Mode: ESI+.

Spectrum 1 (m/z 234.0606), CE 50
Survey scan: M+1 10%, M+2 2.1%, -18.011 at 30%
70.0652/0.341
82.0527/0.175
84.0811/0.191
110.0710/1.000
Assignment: Composition C8H12NO7+; not identified further. This scan alone may not settle the call. Some main peaks are unassigned, so the spectrum may be mixed. Eluted at 16.2 min.

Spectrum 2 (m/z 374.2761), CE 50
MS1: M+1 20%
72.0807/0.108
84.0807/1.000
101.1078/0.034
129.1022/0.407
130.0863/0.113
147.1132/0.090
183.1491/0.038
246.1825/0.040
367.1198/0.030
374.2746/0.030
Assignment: [M+H]+ of C17H35N5O4; a weak lead is lysylvalyllysine, CC(C)C(NC(=O)C(N)CCCCN)C(=O)NC(CCCCN)C(=O)O or something close to it. Class: Polypeptides. Eluted at 16.2 min.
Peak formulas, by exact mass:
72.0807 C4H10N+
84.0807 C5H10N+
129.1022 C6H13N2O+
130.0863 C6H12NO2+
147.1132 C6H15N2O2+
374.2746 C17H36N5O4+ (precursor)
Chance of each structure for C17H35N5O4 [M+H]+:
lysylvalyllysine, CC(C)C(NC(=O)C(N)CCCCN)C(=O)NC(CCCCN)C(=O)O 52%
something else 48%

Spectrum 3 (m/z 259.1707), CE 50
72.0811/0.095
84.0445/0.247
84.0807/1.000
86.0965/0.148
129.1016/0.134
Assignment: By mass alone: 72.0811 C4H10N+. No formula scored well. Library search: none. Eluted at 16.2 min.

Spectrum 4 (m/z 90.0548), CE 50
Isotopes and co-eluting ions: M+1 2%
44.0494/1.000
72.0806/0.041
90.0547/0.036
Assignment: Likely formula C3H7NO2 ([M+H]+, ion C3H8NO2+). Eluted at 16.2 min.
Peak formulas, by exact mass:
44.0494 C2H6N+ loss of CH2O2
90.0547 C3H8NO2+ (precursor)
Chance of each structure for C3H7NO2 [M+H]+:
Alanine, CC(N)C(=O)O 30%
something else 70%

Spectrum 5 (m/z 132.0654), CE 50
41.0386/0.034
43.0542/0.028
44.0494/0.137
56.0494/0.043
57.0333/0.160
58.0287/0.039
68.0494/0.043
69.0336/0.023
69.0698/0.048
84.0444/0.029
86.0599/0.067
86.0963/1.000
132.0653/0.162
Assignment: Composition C5H10NO3+; not identified further. Some main peaks are unassigned, so the spectrum may be mixed. The spectrum may be mixed. Eluted at 16.2 min.

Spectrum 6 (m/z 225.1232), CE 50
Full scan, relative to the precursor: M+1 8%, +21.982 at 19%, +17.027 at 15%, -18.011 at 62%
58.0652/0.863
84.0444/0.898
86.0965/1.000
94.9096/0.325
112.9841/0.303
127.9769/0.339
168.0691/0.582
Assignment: Best ion formula, uncertain: C11H17N2O3+. Eluted at 16.2 min.
Peak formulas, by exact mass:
58.0652 C3H8N+
84.0444 C4H6NO+
86.0965 C5H12N+

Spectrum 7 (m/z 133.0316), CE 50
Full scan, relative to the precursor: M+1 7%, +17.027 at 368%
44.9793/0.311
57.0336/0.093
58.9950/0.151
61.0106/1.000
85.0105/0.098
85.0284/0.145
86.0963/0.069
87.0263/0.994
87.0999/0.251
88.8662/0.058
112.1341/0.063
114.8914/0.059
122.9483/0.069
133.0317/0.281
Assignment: Likely formula C5H8O2S ([M+H]+, ion C5H9O2S+). Eluted at 16.2 min.
Peak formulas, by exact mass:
44.9793 CHS+ loss of C4H8O2
57.0336 C3H5O+ loss of C2H4OS
58.9950 C2H3S+ loss of C3H6O2
61.0106 C2H5S+ loss of C3H4O2
85.0105 C4H5S+ loss of CH4O2
85.0284 C4H5O2+ loss of CH4S
87.0263 C4H7S+ loss of CH2O2
133.0317 C5H9O2S+ (precursor)
Chance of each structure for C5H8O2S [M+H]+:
3-methylsulfanyloxolan-2-one, CSC1CCOC1=O 19%
something else 81%

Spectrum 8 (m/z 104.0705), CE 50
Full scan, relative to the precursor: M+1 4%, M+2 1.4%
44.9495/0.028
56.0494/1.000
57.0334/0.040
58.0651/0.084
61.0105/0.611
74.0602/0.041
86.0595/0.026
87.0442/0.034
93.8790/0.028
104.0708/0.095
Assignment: Likely formula C4H9NO2 ([M+H]+, ion C4H10NO2+). Eluted at 16.3 min.
Peak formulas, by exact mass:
56.0494 C3H6N+ loss of CH4O2
58.0651 C3H8N+ loss of CH2O2
74.0602 C3H8NO+ loss of CH2O
104.0708 C4H10NO2+ (precursor)
Chance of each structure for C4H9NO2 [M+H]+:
(3-aminooxetan-3-yl)methanol, NC1(CO)COC1 11%
something else 89%

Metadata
Organism: Escherichia coli
Instrument: Thermo Orbitrap Exploris 240
Sample metadata: time: 4 h; strain: clinical isolate; material: culture supernatant; dose: 4x MIC
Data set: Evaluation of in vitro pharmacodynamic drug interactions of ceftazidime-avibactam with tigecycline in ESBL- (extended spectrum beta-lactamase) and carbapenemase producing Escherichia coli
